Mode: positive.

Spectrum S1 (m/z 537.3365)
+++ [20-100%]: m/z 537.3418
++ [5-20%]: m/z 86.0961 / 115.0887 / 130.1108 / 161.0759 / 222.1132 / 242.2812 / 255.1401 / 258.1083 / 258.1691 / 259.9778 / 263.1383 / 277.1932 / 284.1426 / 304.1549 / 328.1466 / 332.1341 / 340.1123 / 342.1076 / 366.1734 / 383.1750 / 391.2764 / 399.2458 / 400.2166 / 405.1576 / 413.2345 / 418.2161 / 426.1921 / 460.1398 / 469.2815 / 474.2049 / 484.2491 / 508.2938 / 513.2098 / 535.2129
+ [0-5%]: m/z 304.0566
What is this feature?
Mass differences fit C6H10O4 to 391.2764. Fragments with one fitting formula: 86.0961 C5H12N+. Possible markers: 86.0961 (leucine or isoleucine immonium). Retention time: 6.1 min.

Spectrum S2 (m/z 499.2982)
+++ [20-100%]: m/z 327.2854 [C20H39O3+] / 328.2707
++ [5-20%]: m/z 98.9826 [H4O4P+] / 155.0135 / 173.0216 / 179.0569 [C6H11O6+] / 229.8978 / 244.1347 / 247.0574 / 253.2708 / 271.0828 / 297.1773 / 327.2493 [C19H35O4+] / 328.2228 / 408.2778 / 463.2757 / 464.1556 / 464.2913 / 481.2720 / 482.2749
+ [0-5%]: m/z 257.9342 / 456.2919
What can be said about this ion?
A weak lead: LPG 17:0, C23H47O9P, [M+H]+. Retention time: 6.3 min.

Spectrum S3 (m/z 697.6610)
+++ [20-100%]: m/z 360.3215 / 523.4791 [C35H64NaO+]
++ [5-20%]: m/z 156.1123 / 267.1305 / 361.3090 / 361.3275 / 362.3260 / 523.4534 / 524.4799 [C34H63NNaO+] / 530.2069
+ [0-5%]: m/z 150.1308 / 163.1053 / 278.1561 / 300.2575 / 302.1305 / 323.3479 / 339.9191 / 353.2204 / 360.2367 / 361.2584 / 381.2968 / 403.1451 / 435.2786 / 471.2629 / 502.2436 / 523.3577 / 523.5493 / 525.4603 [C34H62NaO2+] / 525.4847 / 564.5187 / 644.3391 / 679.4127 / 695.4568
Best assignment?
Ion formula probably C44H86N2NaO2+. A better scan would help confirm this. Retention time: 8.5 min.

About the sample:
Source: Staphylococcus saprophyticus
Mass spectrometer: maXis
Sample: medium: Tryptic Soy Broth; setting: healthy human skin isolate; extract: methanol; material: bacterial culture supernatant extract
Project: Staphylococcus healthy skin isolates
